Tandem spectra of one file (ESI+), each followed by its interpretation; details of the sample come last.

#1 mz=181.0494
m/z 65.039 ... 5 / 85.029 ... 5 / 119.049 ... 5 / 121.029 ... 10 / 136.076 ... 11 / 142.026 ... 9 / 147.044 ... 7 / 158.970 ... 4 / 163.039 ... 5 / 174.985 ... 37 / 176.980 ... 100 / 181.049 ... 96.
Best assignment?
The ion is C9H9O4+. Much of the strong signal is not assigned to this ion. Retention 4.8 min.

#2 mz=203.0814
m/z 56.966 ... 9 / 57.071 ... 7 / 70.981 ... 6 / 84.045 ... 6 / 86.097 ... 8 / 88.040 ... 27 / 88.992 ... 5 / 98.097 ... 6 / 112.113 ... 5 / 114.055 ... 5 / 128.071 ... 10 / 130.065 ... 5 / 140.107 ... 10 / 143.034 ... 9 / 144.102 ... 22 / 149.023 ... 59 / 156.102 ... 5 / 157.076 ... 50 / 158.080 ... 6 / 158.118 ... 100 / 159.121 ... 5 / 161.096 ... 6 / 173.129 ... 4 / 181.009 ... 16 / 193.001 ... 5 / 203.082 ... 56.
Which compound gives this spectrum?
Ion formula probably C11H11N2O2+. This scan alone may not settle the call. Much of the strong signal is not assigned to this ion. Retention 4.2 min.

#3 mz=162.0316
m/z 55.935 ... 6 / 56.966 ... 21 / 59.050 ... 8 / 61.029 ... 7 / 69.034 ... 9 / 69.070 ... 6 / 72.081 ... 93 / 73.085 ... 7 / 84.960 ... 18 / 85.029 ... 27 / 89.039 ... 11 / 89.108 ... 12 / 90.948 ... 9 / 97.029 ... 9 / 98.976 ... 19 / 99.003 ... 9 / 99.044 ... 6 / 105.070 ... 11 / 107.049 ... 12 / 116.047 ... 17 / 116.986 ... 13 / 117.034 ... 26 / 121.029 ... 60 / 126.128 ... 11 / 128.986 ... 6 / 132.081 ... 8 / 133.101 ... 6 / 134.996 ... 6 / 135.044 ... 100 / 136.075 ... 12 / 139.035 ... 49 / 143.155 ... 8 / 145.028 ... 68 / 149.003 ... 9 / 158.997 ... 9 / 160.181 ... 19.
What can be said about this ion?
Probably not a sample metabolite as such: calcium adduct ion, CaC3H10N2O3+. (p = 0.61). Retention 4.8 min.

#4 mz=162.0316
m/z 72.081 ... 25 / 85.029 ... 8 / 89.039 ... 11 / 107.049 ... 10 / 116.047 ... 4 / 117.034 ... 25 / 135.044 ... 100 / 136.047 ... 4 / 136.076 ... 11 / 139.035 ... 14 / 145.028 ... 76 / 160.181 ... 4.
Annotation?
Probably not a sample metabolite as such: calcium adduct ion, CaC3H10N2O3+. (p = 0.61). Retention 4.6 min.

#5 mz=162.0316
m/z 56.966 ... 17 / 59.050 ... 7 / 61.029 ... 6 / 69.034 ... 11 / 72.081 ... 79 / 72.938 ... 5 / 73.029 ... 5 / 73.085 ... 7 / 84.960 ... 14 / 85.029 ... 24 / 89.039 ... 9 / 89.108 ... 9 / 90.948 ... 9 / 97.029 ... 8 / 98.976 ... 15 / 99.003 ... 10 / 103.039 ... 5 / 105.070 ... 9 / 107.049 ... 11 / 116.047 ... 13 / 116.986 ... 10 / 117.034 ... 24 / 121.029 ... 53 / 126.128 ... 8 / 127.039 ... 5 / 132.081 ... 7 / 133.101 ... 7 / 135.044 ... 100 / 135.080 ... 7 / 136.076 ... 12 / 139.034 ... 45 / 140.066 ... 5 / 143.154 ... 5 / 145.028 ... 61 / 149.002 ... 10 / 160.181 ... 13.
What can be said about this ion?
Probably not a sample metabolite as such: calcium adduct ion, CaC3H10N2O3+. (p = 0.61). Retention 4.8 min.

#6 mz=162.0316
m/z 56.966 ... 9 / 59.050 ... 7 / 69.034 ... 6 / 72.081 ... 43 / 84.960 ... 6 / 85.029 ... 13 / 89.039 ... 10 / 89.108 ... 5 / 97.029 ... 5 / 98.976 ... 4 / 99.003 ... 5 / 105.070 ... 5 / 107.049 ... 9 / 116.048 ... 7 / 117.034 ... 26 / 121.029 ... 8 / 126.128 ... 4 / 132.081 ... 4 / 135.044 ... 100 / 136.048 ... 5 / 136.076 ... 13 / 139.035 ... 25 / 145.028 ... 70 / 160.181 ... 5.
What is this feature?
Probably not a sample metabolite as such: calcium adduct ion, CaC3H10N2O3+. (p = 0.61). Retention 4.7 min.

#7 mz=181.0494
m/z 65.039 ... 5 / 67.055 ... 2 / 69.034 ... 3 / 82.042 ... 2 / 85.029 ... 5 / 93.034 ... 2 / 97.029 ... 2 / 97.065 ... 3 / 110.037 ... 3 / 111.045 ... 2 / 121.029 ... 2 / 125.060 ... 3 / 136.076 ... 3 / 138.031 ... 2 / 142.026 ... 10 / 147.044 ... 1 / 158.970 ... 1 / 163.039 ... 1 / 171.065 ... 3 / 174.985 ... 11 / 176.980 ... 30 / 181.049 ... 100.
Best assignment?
The ion is C9H9O4+. Retention 4.8 min.

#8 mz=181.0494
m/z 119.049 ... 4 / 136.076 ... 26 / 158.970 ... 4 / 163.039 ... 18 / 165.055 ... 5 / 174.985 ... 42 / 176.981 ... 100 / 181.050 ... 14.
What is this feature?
The ion is C9H9O4+. Much of the strong signal is not assigned to this ion. Retention 4.7 min.

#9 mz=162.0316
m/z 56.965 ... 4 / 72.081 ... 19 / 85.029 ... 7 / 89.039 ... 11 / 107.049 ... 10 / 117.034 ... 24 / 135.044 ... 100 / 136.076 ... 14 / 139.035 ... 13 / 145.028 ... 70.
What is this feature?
Probably not a sample metabolite as such: calcium adduct ion, CaC3H10N2O3+. (p = 0.61). Retention 4.6 min.

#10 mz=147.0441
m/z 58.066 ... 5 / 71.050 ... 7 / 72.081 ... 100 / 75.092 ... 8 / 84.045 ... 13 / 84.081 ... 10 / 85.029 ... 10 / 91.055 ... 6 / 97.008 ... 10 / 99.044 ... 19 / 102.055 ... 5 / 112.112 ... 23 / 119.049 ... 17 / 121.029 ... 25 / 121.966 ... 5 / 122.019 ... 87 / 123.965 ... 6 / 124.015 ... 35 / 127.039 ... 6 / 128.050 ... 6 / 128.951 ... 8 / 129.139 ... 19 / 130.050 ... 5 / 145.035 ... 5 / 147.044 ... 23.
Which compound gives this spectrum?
The ion is C9H7O2+. This scan alone may not settle the call. Much of the strong signal is not assigned to this ion. Retention 4.9 min.

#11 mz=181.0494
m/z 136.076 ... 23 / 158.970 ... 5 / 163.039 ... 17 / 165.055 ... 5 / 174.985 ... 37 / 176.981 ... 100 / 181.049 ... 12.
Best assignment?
The ion is C9H9O4+. Much of the strong signal is not assigned to this ion. Retention 4.6 min.

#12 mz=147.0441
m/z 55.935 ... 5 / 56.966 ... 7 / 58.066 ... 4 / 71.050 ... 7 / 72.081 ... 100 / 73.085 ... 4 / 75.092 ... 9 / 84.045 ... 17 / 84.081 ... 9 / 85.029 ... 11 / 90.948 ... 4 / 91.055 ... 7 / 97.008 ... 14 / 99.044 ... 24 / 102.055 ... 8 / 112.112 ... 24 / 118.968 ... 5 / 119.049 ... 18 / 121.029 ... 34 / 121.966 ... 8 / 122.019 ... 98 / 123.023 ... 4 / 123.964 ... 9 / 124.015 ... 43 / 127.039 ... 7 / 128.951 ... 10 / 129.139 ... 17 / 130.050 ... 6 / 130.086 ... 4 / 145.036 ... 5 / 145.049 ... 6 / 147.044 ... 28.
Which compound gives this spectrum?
Ion formula probably C9H7O2+. This spectrum alone may not be enough to confirm it. Much of the strong signal is not assigned to this ion. Retention 4.7 min.

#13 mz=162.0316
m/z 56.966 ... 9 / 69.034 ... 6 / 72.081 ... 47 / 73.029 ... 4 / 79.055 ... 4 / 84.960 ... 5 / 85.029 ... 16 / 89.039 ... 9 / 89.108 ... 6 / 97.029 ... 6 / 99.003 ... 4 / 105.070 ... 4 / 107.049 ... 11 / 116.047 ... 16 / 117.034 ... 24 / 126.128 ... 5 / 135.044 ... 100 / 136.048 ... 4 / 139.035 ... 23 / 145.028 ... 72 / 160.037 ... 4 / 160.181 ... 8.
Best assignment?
Probably not a sample metabolite as such: calcium adduct ion, CaC3H10N2O3+. (p = 0.61). Retention 4.5 min.

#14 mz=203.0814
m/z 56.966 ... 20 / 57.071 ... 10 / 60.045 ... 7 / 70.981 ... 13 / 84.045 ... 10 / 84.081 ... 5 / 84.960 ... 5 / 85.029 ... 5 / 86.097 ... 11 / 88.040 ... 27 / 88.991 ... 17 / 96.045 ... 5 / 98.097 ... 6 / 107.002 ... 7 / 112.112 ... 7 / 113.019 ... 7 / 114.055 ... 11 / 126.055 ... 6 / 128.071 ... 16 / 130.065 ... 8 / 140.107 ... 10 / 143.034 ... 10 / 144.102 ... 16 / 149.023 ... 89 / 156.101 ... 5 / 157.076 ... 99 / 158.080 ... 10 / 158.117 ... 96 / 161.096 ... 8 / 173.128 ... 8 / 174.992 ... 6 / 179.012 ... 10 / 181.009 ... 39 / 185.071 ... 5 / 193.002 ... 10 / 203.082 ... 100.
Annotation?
Ion formula probably C11H11N2O2+. This scan alone may not settle the call. Much of the strong signal is not assigned to this ion. Retention 4.2 min.

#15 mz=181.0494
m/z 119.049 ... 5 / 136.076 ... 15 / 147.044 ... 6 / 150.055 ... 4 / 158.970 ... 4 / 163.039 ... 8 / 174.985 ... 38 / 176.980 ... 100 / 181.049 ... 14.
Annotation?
The ion is C9H9O4+. Much of the strong signal is not assigned to this ion. Retention 4.7 min.

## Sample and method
Source: Glycine max
Acquired on: Q Exactive
Run details: method: positive ion mode, Q Exactive, MS2
Title: Glycine max (soybean)-MS2
Keywords: Soybean
